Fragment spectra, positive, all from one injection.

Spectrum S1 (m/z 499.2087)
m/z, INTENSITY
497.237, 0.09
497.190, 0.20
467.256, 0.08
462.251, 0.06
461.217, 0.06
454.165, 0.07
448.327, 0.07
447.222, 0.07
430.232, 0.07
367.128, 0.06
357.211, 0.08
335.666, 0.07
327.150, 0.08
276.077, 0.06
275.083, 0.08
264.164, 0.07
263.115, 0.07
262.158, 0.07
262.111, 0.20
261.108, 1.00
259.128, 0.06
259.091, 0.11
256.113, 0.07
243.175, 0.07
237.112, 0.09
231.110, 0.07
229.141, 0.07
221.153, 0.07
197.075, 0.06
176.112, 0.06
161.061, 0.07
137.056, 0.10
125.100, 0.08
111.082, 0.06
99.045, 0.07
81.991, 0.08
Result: Tentative composition C22H36NaO11+. This ion alone may not settle the call. Estimated probability 0.73. RT 4.1 min.
Assigned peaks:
  99.045 C5H7O2+
  137.056 C6H10NaO2+
  197.075 C8H14NaO4+
  221.153 C14H21O2+
  237.112 C13H17O4+
  243.175 C17H23O+
  259.091 C13H16NaO4+
  261.108 C13H18NaO4+
  357.211 C15H33O9+

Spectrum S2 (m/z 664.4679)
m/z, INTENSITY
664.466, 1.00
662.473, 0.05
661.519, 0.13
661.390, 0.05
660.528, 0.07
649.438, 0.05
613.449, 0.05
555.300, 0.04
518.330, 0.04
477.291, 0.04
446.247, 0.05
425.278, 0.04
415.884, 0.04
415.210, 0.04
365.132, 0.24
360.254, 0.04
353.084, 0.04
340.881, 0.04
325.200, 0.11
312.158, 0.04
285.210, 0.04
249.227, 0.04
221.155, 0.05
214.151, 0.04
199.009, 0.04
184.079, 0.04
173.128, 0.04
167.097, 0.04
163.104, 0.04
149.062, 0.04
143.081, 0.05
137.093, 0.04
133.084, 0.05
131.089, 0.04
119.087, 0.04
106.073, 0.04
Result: Tentative composition C34H66NO11+. This ion alone may not settle the call. RT 6.9 min.

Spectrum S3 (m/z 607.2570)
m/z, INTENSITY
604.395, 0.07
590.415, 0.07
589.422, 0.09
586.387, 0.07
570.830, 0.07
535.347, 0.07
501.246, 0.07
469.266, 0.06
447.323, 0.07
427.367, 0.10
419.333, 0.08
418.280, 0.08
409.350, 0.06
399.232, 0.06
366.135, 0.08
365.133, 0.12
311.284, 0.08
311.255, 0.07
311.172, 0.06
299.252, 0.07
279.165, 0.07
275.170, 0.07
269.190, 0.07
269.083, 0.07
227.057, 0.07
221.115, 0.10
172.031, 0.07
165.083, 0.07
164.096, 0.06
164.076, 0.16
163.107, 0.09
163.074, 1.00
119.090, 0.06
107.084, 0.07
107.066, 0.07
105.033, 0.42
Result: Tentative composition C34H39O10+. This ion alone may not settle the call. Estimated probability 0.87. RT 7.0 min.
Assigned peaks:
  105.033 C7H5O+
  107.084 C8H11+
  163.074 C10H11O2+
  221.115 C13H17O3+
  269.083 C9H17O9+
  269.190 C19H25O+
  311.172 C13H27O8+
  365.133 C22H21O5+

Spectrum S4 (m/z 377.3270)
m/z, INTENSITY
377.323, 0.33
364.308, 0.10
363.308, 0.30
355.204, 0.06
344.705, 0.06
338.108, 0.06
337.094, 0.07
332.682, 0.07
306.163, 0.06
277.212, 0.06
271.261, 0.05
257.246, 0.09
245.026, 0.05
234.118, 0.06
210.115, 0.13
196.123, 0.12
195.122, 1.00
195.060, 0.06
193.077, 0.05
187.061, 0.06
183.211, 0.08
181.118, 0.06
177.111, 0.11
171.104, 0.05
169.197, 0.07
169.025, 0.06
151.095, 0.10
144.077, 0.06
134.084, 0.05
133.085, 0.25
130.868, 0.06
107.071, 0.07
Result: C21H45O5+; most likely C21H44O5 as [M+H]+. No structure assigned. Likely class: Organooxygen compounds. Estimated probability 0.84. RT 6.7 min.
Candidates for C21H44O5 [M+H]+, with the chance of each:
  2-[2-[2-(2-tridecoxyethoxy)ethoxy]ethoxy]ethanol, CCCCCCCCCCCCCOCCOCCOCCOCCO (0.38)
  2-[2-[2-(2-tridecan-5-yloxyethoxy)ethoxy]ethoxy]ethanol, CCCCCCCCC(CCCC)OCCOCCOCCOCCO (0.06)
  2-[2-[2-(2-tridecan-6-yloxyethoxy)ethoxy]ethoxy]ethanol, CCCCCCCC(CCCCC)OCCOCCOCCOCCO (0.06)
  2-[2-[2-(2-tridecan-7-yloxyethoxy)ethoxy]ethoxy]ethanol, CCCCCCC(CCCCCC)OCCOCCOCCOCCO (0.06)
  not listed (0.44)
Assigned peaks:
  107.071 C4H11O3+
  151.095 C6H15O4+
  183.211 C13H27+
  195.122 C8H19O5+
  257.246 C16H33O2+
  271.261 C17H35O2+
  363.308 C20H43O5+ (loss of CH2)
  377.323 precursor

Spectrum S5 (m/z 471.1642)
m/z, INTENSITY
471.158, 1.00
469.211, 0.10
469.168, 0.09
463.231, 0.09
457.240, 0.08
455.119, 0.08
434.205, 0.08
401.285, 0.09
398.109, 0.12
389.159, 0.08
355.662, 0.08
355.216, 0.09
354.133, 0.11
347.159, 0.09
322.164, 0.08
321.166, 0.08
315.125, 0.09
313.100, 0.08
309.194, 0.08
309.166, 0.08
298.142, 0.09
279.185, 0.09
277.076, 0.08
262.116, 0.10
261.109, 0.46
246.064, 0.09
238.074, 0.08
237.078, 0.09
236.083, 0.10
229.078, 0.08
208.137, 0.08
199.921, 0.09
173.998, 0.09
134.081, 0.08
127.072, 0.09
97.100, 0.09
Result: Tentative composition C20H32KO10+. This ion alone may not settle the call. RT 4.0 min.

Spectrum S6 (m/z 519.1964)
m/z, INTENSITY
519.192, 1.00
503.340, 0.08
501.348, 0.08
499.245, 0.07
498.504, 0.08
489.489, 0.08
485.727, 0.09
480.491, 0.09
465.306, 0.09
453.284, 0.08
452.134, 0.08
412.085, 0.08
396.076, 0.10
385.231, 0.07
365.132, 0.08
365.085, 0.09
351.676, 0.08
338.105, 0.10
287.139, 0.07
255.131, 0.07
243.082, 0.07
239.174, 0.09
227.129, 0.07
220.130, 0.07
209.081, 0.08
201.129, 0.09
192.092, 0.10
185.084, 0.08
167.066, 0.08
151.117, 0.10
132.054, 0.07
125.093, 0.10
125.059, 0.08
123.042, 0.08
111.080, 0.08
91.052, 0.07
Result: Tentative composition C23H32N2NaO10+. This ion alone may not settle the call. Estimated probability 0.68. RT 3.7 min.
Assigned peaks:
  111.080 C7H11O+
  125.059 C7H9O2+
  125.093 C6H14NaO+
  209.081 C11H13O4+
  519.192 precursor

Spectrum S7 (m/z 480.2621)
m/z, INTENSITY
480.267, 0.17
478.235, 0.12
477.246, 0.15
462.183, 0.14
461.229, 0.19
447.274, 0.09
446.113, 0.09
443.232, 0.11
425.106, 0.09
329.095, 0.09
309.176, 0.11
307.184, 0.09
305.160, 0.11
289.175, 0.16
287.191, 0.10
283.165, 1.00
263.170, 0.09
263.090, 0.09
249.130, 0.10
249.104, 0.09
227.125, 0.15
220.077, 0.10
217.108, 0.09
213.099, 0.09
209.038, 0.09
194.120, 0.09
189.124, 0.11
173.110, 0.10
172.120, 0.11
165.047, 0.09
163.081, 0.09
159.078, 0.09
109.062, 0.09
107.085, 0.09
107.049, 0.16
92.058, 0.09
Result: C25H38NO8+; most likely C25H34O8 as [M+NH4]+. No structure assigned. A better scan would help confirm this. Estimated probability 0.77. RT 3.7 min.
Candidates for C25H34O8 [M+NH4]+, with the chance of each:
  OCC1OC(OC(CCCCc2ccc(O)cc2)CCc2ccc(O)cc2)C(O)C(O)C1O (0.11)
  OCC1OC(Oc2ccc(CCCCC(O)CCc3ccc(O)cc3)cc2)C(O)C(O)C1O (0.05)
  not listed (0.84)
Assigned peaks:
  107.049 C7H7O+
  107.085 C8H11+
  159.078 C11H11O+
  227.125 C12H19O4+
  249.130 C11H21O6+
  263.090 C14H15O5+
  283.165 C19H23O2+
  289.175 C18H25O3+

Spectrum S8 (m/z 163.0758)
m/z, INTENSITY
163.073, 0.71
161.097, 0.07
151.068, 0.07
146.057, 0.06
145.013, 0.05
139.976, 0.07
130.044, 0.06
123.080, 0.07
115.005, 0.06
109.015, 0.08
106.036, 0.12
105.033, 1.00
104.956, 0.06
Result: Tentative composition C10H11O2+. A better scan would help confirm this. Estimated probability 0.89. RT 5.0 min.
Candidates, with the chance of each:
  Allyl benzoate, C=CCOC(=O)c1ccccc1 as [M+H]+ (0.30)
  Benzoylacetone, CC(=O)CC(=O)c1ccccc1 as [M+H]+ (0.09)
  3-hydroxypropyl benzoate, O=C(OCCCO)c1ccccc1 as [M+H-H2O]+ (0.05)
  not listed (0.56)
Assigned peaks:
  105.033 C7H5O+ (loss of C3H6O)
  163.073 precursor

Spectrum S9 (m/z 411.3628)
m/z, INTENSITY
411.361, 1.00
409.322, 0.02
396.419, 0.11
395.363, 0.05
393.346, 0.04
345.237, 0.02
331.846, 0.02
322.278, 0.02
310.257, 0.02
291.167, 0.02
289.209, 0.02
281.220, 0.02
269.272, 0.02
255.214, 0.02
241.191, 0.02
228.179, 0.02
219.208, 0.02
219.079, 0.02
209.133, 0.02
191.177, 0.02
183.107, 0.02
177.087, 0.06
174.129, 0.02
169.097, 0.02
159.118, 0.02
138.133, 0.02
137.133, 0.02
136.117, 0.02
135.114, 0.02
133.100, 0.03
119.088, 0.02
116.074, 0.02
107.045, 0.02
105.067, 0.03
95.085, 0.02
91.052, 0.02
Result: Tentative composition C29H47O+. This ion alone may not settle the call. RT 7.8 min.

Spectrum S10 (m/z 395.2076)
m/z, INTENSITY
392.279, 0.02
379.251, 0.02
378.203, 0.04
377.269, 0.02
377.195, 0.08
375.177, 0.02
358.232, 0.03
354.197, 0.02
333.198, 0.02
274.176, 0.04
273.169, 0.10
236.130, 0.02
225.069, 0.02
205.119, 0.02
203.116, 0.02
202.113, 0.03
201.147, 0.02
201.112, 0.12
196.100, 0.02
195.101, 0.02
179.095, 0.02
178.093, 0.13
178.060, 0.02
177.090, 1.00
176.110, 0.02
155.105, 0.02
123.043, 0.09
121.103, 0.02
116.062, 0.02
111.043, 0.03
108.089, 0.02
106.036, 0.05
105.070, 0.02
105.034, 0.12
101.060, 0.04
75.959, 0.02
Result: Tentative composition C21H31O7+. Estimated probability 0.69. RT 5.3 min.
Assigned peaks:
  105.034 C7H5O+
  123.043 C7H7O2+
  177.090 C11H13O2+
  201.112 C10H17O4+
  273.169 C14H25O5+
  377.195 C21H29O6+ (loss of H2O)

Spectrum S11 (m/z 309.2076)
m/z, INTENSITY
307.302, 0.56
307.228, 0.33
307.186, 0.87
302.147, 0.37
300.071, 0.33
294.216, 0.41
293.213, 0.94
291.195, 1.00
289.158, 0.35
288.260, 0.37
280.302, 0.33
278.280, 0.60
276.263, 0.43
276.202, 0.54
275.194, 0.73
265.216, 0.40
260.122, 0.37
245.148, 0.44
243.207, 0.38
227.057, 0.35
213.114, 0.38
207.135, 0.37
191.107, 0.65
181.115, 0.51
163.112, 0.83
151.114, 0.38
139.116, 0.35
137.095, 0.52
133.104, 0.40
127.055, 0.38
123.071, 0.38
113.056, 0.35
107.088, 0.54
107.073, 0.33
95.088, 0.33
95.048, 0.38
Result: Tentative composition C18H29O4+. A better scan would help confirm this. RT 5.2 min.

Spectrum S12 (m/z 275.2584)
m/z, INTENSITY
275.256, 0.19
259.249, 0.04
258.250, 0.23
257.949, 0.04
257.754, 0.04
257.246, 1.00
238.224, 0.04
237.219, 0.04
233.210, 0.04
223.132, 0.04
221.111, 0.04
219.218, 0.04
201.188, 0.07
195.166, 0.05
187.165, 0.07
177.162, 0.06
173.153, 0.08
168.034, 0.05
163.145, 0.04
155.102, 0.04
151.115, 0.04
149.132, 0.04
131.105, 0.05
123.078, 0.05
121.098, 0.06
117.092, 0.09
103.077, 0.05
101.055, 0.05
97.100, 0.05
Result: Tentative composition C16H35O3+. Estimated probability 0.61. RT 7.6 min.
Assigned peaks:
  97.100 C7H13+
  117.092 C6H13O2+
  131.105 C7H15O2+
  173.153 C10H21O2+
  177.162 C13H21+ (loss of C3H14O3)
  233.210 C13H29O3+ (loss of C3H6)
  257.246 C16H33O2+ (loss of H2O)
  275.256 precursor

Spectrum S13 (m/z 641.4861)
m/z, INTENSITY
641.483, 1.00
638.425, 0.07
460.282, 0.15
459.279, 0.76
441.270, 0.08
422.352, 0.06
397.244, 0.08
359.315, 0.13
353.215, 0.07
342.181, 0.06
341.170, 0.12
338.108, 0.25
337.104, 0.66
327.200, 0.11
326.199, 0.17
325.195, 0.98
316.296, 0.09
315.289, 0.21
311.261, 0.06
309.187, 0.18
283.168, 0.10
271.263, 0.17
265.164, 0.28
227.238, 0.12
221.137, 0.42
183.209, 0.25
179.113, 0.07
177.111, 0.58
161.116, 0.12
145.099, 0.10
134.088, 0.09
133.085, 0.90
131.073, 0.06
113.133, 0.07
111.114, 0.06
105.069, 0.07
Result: C33H69O11+; most likely C33H68O11 as [M+H]+. No structure assigned. Likely class: Organooxygen compounds. Estimated probability 0.92. RT 6.7 min.
Candidates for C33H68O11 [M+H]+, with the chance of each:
  C13-Alcohol-10-ethoxylate, CCCCCCCCCCCCCOCCOCCOCCOCCOCCOCCOCCOCCOCCOCCO (0.23)
  CC(C)CCCCCCCCCCOCCOCCOCCOCCOCCOCCOCCOCCOCCOCCO (0.07)
  not listed (0.70)
Assigned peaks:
  105.069 C8H9+
  113.133 C8H17+
  133.085 C6H13O3+
  145.099 C11H13+
  161.116 C8H17O3+
  177.111 C8H17O4+
  183.209 C13H27+
  221.137 C10H21O5+
  227.238 C15H31O+
  265.164 C12H25O6+
  271.263 C17H35O2+
  283.168 C19H23O2+
  315.289 C19H39O3+
  353.215 C16H33O8+
  359.315 C21H43O4+
  397.244 C18H37O9+
  441.270 C20H41O10+
  459.279 C20H43O11+
  641.483 precursor

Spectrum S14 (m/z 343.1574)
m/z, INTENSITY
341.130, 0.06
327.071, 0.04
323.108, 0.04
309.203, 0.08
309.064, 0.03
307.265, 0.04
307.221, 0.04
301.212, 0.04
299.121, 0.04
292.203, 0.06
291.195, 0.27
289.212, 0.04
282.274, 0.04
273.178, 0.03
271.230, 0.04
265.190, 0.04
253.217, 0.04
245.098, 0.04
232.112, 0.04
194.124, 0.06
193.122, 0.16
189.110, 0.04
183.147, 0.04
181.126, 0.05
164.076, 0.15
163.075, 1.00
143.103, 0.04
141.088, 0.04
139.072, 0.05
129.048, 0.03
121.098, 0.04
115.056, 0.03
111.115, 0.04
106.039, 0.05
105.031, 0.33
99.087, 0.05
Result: Likely Di(propylene glycol) dibenzoate, CC(COCC(C)OC(=O)c1ccccc1)OC(=O)c1ccccc1 or a close isomer (C20H22O5, [M+H]+). Estimated probability 0.75. RT 5.5 min.
Candidates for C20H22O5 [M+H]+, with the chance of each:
  Di(propylene glycol) dibenzoate, CC(COCC(C)OC(=O)c1ccccc1)OC(=O)c1ccccc1 (0.43)
  2-(2-benzoyloxypropoxy)propyl benzoate, CC(COC(=O)c1ccccc1)OCC(C)OC(=O)c1ccccc1 (0.05)
  3-(3-benzoyloxypropoxy)propyl benzoate, O=C(OCCCOCCCOC(=O)c1ccccc1)c1ccccc1 (0.03)
  not listed (0.49)
Assigned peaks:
  105.031 C7H5O+
  163.075 C10H11O2+
  189.110 C9H17O4+
  193.122 C12H17O2+

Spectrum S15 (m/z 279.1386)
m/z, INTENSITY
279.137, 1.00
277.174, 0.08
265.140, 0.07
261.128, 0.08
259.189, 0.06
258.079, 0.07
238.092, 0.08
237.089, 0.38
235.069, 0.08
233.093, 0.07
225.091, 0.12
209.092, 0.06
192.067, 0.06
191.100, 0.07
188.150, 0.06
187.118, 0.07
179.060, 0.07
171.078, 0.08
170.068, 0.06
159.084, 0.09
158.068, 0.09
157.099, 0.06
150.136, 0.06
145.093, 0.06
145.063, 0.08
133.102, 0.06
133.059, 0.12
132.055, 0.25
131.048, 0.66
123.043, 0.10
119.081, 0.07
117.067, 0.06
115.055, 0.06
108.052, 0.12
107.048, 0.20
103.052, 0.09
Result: Tentative composition C19H19O2+. Estimated probability 0.60. RT 4.5 min.
Assigned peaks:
  103.052 C8H7+
  107.048 C7H7O+
  115.055 C9H7+
  123.043 C7H7O2+
  131.048 C9H7O+
  133.102 C10H13+
  145.063 C10H9O+
  157.099 C12H13+
  171.078 C12H11O+
  225.091 C15H13O2+ (loss of C4H6)
  233.093 C17H13O+ (loss of C2H6O)
  237.089 C16H13O2+ (loss of C3H6)
  261.128 C19H17O+ (loss of H2O)
  279.137 precursor

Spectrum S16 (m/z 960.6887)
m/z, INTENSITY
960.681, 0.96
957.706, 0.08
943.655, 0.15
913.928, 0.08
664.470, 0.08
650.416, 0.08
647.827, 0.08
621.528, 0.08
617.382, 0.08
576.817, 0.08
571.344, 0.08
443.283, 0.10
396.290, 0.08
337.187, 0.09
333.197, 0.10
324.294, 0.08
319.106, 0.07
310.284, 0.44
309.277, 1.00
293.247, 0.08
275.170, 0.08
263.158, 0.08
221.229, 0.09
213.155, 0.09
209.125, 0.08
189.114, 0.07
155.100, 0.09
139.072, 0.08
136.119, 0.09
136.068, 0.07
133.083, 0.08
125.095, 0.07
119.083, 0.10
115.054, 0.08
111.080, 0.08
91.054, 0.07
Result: Tentative composition C52H99NO12P+. This ion alone may not settle the call. Estimated probability 0.57. RT 7.6 min.
Assigned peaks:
  91.054 C7H7+
  111.080 C7H11O+
  115.054 C9H7+
  119.083 C9H11+
  125.095 C8H13O+
  293.247 C19H33O2+
  309.277 C20H37O2+
  319.106 C17H20O4P+
  650.416 C29H65NO12P+
  664.470 C38H66NO8+
  943.655 C52H96O12P+ (loss of NH3)
  960.681 precursor

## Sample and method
Species: Homo sapiens
MS platform: maXis
Sample: material: skin swab
Data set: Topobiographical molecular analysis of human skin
